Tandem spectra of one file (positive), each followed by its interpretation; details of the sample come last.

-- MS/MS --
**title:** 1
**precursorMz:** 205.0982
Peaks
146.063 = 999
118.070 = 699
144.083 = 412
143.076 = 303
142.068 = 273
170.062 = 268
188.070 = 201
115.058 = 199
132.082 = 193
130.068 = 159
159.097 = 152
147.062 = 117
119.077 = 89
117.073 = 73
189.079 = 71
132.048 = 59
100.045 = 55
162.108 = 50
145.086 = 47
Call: Ion formula probably C11H13N2O2+. A better scan would help confirm this. Some main peaks are unassigned, so the spectrum may be mixed. RT = 1.0 min

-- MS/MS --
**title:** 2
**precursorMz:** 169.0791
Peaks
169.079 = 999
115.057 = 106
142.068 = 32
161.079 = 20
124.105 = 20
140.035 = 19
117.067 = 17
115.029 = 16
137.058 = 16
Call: Precursor loses HCN to 142.068. Formula candidates: C8H13N2S+ (score 0.21, explains 39%). RT = 2.6 min

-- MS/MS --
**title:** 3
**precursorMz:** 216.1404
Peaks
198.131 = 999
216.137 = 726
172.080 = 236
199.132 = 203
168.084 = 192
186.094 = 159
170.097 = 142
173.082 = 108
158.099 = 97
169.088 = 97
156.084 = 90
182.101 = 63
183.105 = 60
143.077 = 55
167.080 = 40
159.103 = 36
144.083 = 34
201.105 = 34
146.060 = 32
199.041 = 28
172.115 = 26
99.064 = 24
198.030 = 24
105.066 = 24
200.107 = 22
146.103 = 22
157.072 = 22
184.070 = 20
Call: Precursor loses H2O to 198.131. Formula candidates: C11H22NOS+ (score 0.80, explains 59%). Top candidate: [M+H]+ of C11H21NOS. Assuming C11H22NOS+: assigned ions: 198.131 C11H20NS+, 186.094 C9H16NOS+, 182.101 C10H16NS+, 172.080 C8H14NOS+, 168.084 C9H14NS+, 158.099 C8H16NS+, 156.084 C8H14NS+. RT = 2.7 min

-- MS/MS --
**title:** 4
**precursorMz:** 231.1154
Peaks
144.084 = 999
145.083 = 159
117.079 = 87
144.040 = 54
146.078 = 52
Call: Formula candidates: C10H19N2O2S+ (score 0.39, explains 60%). RT = 2.9 min

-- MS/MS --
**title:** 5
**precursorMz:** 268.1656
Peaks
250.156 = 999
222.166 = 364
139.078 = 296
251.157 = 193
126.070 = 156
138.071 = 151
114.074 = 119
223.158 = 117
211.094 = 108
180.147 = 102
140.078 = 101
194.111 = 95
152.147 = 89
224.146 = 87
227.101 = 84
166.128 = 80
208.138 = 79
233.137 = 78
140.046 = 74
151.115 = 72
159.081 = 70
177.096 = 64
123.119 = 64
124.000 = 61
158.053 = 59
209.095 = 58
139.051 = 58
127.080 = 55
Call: C13H22N3O3+; most likely C13H21N3O3 as [M+H]+. No structure assigned. RT = 3.2 min

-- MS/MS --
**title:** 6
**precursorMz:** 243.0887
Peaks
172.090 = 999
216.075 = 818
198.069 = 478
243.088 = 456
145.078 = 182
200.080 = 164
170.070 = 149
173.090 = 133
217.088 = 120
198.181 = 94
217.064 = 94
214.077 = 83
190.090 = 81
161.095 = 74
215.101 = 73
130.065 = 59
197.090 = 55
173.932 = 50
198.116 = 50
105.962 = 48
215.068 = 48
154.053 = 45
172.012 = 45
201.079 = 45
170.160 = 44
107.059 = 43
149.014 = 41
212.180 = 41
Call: The ion is C12H11N4O2+. A better scan would help confirm this. Some main peaks are unassigned, so the spectrum may be mixed. RT = 3.4 min

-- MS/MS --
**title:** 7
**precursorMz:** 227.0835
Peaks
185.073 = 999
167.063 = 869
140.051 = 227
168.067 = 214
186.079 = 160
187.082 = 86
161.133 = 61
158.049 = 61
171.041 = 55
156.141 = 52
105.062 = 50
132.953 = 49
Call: Precursor loses C2H2O to 185.073, C2H4O2 to 167.063. Formula candidates: C11H16O3P+ (score 0.20, explains 52%). RT = 3.4 min

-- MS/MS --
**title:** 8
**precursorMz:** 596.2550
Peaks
462.265 = 999
337.255 = 948 C21H37OS+
227.145 = 444 C13H23OS+
319.242 = 404 C24H31+
463.267 = 314
126.023 = 306
227.184 = 287 C14H27S+
209.136 = 228 C13H21S+
213.161 = 226
208.064 = 221 C7H14NO4S+
338.259 = 215
199.147 = 209 C15H19+
464.261 = 127
320.242 = 121
185.138 = 108
241.193 = 106
239.172 = 105
243.176 = 105
200.153 = 100
173.137 = 96 C10H21S+
211.139 = 94
234.086 = 92
253.189 = 87
107.094 = 86
228.149 = 86
121.107 = 84
249.162 = 82 C19H21+
309.258 = 80
Call: Tentatively 3-Sulfocholyltaurine, CC(CCC(=O)NCCS(=O)(=O)O)C1CCC2C3C(O)CC4CC(OS(=O)(=O)O)CCC4(C)C3CC(O)C12C or a related isomer (C26H45NO10S2, [M+H]+). Likely class: Steroids and steroid derivatives. RT = 3.6 min.
Possible structures for C26H45NO10S2 [M+H]+ (probability): 3-Sulfocholyltaurine, CC(CCC(=O)NCCS(=O)(=O)O)C1CCC2C3C(O)CC4CC(OS(=O)(=O)O)CCC4(C)C3CC(O)C12C, p=0.40; CC(CCC(=O)NCCS(=O)(=O)O)C1CCC2C3C(OS(=O)(=O)O)CC4CC(O)CCC4(C)C3CC(O)C12C, p=0.13; CC(CCC(=O)NCCS(=O)(=O)O)C1CCC2C3C(OS(=O)(=O)O)C(O)C4CC(O)CCC4(C)C3CCC12C, p=0.06; something else, p=0.41

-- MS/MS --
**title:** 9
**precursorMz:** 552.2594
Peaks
148.007 = 999 C4H6NO3S+
381.238 = 419 C23H34NaO3+
552.259 = 340 C26H43NNaO8S+ (precursor)
516.239 = 335
534.245 = 325 C26H41NNaO7S+ (H2O lost)
363.223 = 168
535.255 = 157 C26H42NNaO7S+•
399.241 = 136 C18H39O7S+
536.246 = 118
517.245 = 106
225.039 = 95 C10H9O6+
382.234 = 93
223.070 = 91
224.067 = 91
400.249 = 82
364.244 = 77 C19H35NNaO4+
498.209 = 70 C22H37NNaO8S+ (C4H6 lost)
306.222 = 65
355.071 = 61
363.179 = 55
171.112 = 55
427.247 = 55
197.132 = 54
305.230 = 54
391.228 = 51
120.082 = 49
516.193 = 49
476.244 = 48
Call: C26H43NNaO8S+; most likely C26H43NO8S as [M+Na]+. No structure assigned. Likely class: Steroids and steroid derivatives. RT = 3.7 min.
Possible structures for C26H43NO8S [M+Na]+ (probability): CC(C=CC(=O)NCCS(=O)(=O)O)C1CCC2C3C(O)C(O)C4CC(O)CCC4(C)C3CC(O)C12C, p=0.08; CC(CC(O)C(=O)NCCS(=O)(=O)O)C1CCC2C3C(=O)CC4CC(O)CCC4(C)C3CC(O)C12C (in silico), p=0.04; something else, p=0.88

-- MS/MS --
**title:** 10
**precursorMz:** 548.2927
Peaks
476.239 = 999
494.254 = 641
224.059 = 561 C7H14NO5S+
305.223 = 441
126.023 = 434
534.245 = 351
148.008 = 315
197.135 = 314 C12H21S+
251.181 = 312 C16H27S+
333.217 = 273
477.249 = 267 C23H41O8S+ (C3H5NO lost)
495.261 = 257 C23H43O9S+ (C3H3N lost)
262.076 = 215
206.051 = 192
281.227 = 190 C21H29+
323.229 = 182
394.166 = 164
478.264 = 141
223.148 = 136 C17H19+
478.222 = 129
458.236 = 126
306.229 = 125
516.236 = 125 C25H40O9S+•
239.127 = 124 C13H19O4+
171.119 = 121 C10H19S+
185.134 = 119 C11H21S+
187.148 = 119 C14H19+
225.067 = 119
Call: Ion formula probably C26H46NO9S+. RT = 3.7 min

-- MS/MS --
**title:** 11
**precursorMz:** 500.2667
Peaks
321.219 = 999 C23H29O+
279.213 = 378 C18H31S+
171.122 = 307
339.233 = 275
464.248 = 232 C25H38NO5S+ (2 H2O lost)
197.125 = 227
213.129 = 209 C15H17O+
229.160 = 197 C13H25OS+
446.229 = 191
322.227 = 180 C23H30O+•
126.024 = 178
303.206 = 176
239.141 = 175
215.148 = 175
297.211 = 168
214.136 = 149 C15H18O+•
277.197 = 148 C18H29S+
185.134 = 138 C11H21S+
209.135 = 127 C13H21S+
269.202 = 127
156.089 = 126
213.164 = 126 C16H21+
195.116 = 121 C15H15+
157.103 = 115
295.217 = 115
223.146 = 111
211.145 = 110
279.178 = 106 C17H27OS+
Call: C25H42NO7S+; most likely C25H41NO7S as [M+H]+. No structure assigned. Likely class: Steroids and steroid derivatives. RT = 3.9 min.
Possible structures for C25H41NO7S [M+H]+ (probability): CC(CC(=O)NCCS(=O)(=O)O)C1CCC2C3C(O)CC4CC(=O)CCC4(C)C3CC(O)C12C (in silico), p=0.16; CC(CC(=O)NCCS(=O)(=O)O)C1CCC2C3C(=O)CC4CC(O)CCC4(C)C3C(O)CC12C (in silico), p=0.04; something else, p=0.80

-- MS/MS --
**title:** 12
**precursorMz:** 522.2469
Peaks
148.007 = 999
323.236 = 423
470.236 = 422
448.247 = 373 C23H39NNaO4S+ (C2H2O3 lost)
399.251 = 309
281.228 = 256
506.250 = 228
488.243 = 222
449.251 = 199
381.237 = 196 C23H34NaO3+
213.129 = 185
324.244 = 176
363.223 = 170
345.218 = 158
381.211 = 141
305.227 = 127
282.228 = 118
382.243 = 96
486.190 = 91
197.135 = 89 C12H21S+
450.241 = 86
126.027 = 84
279.212 = 79
241.163 = 77 C14H25OS+
489.246 = 77
471.215 = 71
148.997 = 67
209.135 = 67 C13H21S+
Call: C25H41NNaO7S+; most likely C25H41NO7S as [M+Na]+. No structure assigned. Another ion of the same compound would help confirm this. RT = 3.9 min

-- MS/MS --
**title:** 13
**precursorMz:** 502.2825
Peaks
323.236 = 999 C23H31O+
281.229 = 883 C18H33S+
448.255 = 711
213.126 = 390 C15H17O+
185.135 = 245 C11H21S+
305.229 = 229 C20H33S+
282.226 = 209 C17H32NS+
279.208 = 205
324.238 = 174
171.116 = 163 C13H15+
227.147 = 146 C13H23OS+
213.164 = 129 C16H21+
449.267 = 129
295.239 = 126
128.023 = 124
225.164 = 120 C17H21+
169.100 = 108 C13H13+
306.226 = 106
159.122 = 105
126.022 = 97 C2H8NO3S+
199.155 = 94
131.093 = 93
173.135 = 92 C10H21S+
239.175 = 90
197.141 = 89
267.163 = 79 C12H27O4S+
253.167 = 78
213.100 = 77
Call: [M+H]+ of C25H43NO7S; probably CC(CC(=O)NCCS(=O)(=O)O)C1CCC2C3C(O)CC4CC(O)CCC4(C)C3CC(O)C12C or a near isomer. RT = 4.0 min.
Possible structures for C25H43NO7S [M+H]+ (probability): CC(CC(=O)NCCS(=O)(=O)O)C1CCC2C3C(O)CC4CC(O)CCC4(C)C3CC(O)C12C, p=0.30; CC12CCC(O)CC1CC(O)C1C2CC(O)C2(C)C(CCCC(=O)NCCS(=O)(=O)O)CCC12, p=0.09; something else, p=0.61

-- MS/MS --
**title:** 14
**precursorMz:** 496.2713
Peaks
126.026 = 999
307.242 = 851 C23H31+
478.262 = 848 C26H40NO5S+ (H2O lost)
199.152 = 827 C12H23S+
197.133 = 822 C15H17+
213.167 = 756 C13H25S+
224.063 = 549
335.236 = 544 C24H31O+
253.193 = 397 C19H25+
227.179 = 353 C17H23+
171.120 = 344 C10H19S+
281.228 = 320
325.260 = 292
215.139 = 285
211.157 = 266
157.104 = 251 C9H17S+
161.133 = 250 C12H17+
159.118 = 244
262.075 = 243 C10H16NO5S+
479.244 = 237 C26H39O6S+ (NH3 lost)
185.136 = 233 C11H21S+
254.200 = 231
145.107 = 230
225.167 = 223 C14H25S+
308.247 = 212
105.075 = 201
215.182 = 197 C13H27S+
121.069 = 189 C5H13OS+
Call: The ion is C26H42NO6S+. Likely class: Steroids and steroid derivatives. RT = 4.0 min.
Possible structures (probability): CC(CC(O)C(=O)NCCS(=O)(=O)O)C1CCC2C3C(O)CC4CC(O)CCC4(C)C3CC(O)C12C as [M+H-2H2O]+, p=0.11; CC(CCC(=O)NCCS(=O)(=O)O)C1CCC2C3=CCC4CC(O)CCC4(C)C3CC(=O)C21C as [M+H]+ (in silico), p=0.08; something else, p=0.81

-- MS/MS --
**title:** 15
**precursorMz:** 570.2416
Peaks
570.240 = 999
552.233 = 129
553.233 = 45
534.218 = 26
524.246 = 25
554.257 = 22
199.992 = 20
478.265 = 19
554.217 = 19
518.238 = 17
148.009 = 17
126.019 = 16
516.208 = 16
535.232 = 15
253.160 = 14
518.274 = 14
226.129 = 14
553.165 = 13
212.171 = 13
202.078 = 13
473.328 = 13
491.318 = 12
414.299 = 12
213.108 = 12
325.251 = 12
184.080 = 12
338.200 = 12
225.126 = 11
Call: Precursor loses H2O to 552.233, 3 H2O to 516.208. By mass alone: 126.019 C5H4NO3+. RT = 4.1 min

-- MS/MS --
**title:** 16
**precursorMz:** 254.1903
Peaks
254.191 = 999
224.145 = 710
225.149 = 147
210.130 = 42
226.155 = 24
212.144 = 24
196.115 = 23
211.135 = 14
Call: Formula candidates: C18H24N+ (score 0.90, explains 45%). Top candidate: [M+H]+ of C18H23N. RT = 4.1 min

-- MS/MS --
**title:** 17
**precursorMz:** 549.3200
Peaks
478.256 = 999
479.265 = 217 C23H43O8S+ (C3H6N2 lost)
460.255 = 145
126.028 = 140
307.246 = 112
262.080 = 107
224.061 = 99
253.193 = 95 C19H25+
335.238 = 92
199.148 = 88 C15H19+
197.133 = 86 C15H17+
350.148 = 80
480.273 = 79
159.119 = 76 C9H19S+
264.094 = 76
534.220 = 72
198.139 = 70
215.145 = 70 C12H23OS+
317.228 = 68
281.230 = 65 C18H33S+
516.191 = 64
496.264 = 63
184.071 = 62
148.006 = 61 C4H6NO3S+
461.253 = 60 C23H41O7S+ (C3H8N2O lost)
131.087 = 56 C10H11+
535.224 = 56
119.082 = 55 C4H11N2O2+
Call: C26H49N2O8S+; most likely C26H45NO8S as [M+NH4]+. No structure assigned. A better scan would help confirm this. RT = 4.1 min.
Possible structures for C26H45NO8S [M+NH4]+ (probability): CC(CCC(=O)NCCS(=O)(=O)O)C1CCC2C3C(O)CC4C(O)C(O)CCC4(C)C3CC(O)C12C, p=0.11; CC(CCC(=O)NCCS(=O)(=O)O)C1CCC2(O)C3C(O)CC4CC(O)CC(O)C4(C)C3CCC12C, p=0.05; CC(CC(O)C(=O)NCCS(=O)(=O)O)C1CC(O)C2C3C(O)CC4CC(O)CCC4(C)C3CCC12C, p=0.05; CC(CCC(=O)NCCS(=O)(=O)O)C1CCC2C3C(O)C(O)C4CC(O)CCC4(C)C3CC(O)C12C (in silico), p=0.03; something else, p=0.76

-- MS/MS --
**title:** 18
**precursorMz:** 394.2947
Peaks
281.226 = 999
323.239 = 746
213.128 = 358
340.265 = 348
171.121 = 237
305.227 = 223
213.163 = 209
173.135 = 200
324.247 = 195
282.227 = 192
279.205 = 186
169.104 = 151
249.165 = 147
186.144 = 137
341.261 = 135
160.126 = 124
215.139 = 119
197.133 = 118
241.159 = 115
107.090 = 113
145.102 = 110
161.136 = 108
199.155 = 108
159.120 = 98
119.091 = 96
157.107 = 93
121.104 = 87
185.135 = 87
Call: Precursor loses 3 H2O to 340.265. By mass alone: 145.102 C11H13+. RT = 4.2 min

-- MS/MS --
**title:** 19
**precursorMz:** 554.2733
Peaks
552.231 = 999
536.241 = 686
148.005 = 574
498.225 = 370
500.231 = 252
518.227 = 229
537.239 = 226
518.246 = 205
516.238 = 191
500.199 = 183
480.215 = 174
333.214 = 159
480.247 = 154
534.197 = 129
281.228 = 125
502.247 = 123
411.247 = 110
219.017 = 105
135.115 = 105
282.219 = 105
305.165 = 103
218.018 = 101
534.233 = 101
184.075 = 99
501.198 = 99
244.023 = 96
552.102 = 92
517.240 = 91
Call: The ion is C26H45NNaO8S+. A better scan would help confirm this. RT = 4.2 min

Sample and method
Source given for the study: animalia
Mass spectrometer: maXis
Preparation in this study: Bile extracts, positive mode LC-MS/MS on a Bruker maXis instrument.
Method: positive mode LC-MS/MS, maXis
Material: bile
Project: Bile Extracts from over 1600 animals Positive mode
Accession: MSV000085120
